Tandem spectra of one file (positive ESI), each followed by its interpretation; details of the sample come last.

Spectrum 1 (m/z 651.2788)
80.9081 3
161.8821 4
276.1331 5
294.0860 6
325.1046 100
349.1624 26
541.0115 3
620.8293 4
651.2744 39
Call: Ion formula probably C31H46NaO13+. What was isolated is the M+2 isotope of that ion. Estimated probability 0.64. Eluted at 5.8 min.

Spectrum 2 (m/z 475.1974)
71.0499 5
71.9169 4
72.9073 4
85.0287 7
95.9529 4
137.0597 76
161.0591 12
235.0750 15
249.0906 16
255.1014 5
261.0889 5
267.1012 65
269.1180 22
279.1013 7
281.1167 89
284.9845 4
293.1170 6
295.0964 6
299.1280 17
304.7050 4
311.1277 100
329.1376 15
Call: Formula candidates: C26H27N4O5+ 0.31. Small ions: 85.0287 C4H5O2+. Eluted at 5.8 min.

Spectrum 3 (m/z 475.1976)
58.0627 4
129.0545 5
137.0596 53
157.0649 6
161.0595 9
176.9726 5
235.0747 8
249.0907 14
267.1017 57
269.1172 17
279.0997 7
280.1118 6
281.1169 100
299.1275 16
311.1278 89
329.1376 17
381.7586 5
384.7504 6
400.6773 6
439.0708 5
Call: Formula candidates: C26H27N4O5+ 0.23. Small ions: 129.0545 C6H9O3+. Eluted at 5.9 min.

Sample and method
Sample origin: Ginkgo biloba
MS platform: Orbitrap Fusion
Study design: Survey of n-butanol extracts of many plant species and tissues (leaf, stem, flower) collected from a botanical garden, analysed by LC-MS/MS for plant peptides and metabolites. Each species and tissue is mostly a single extract, so the design does not support matched comparisons.
Material: leaf
Setting: botanical garden, adult live plants
Project: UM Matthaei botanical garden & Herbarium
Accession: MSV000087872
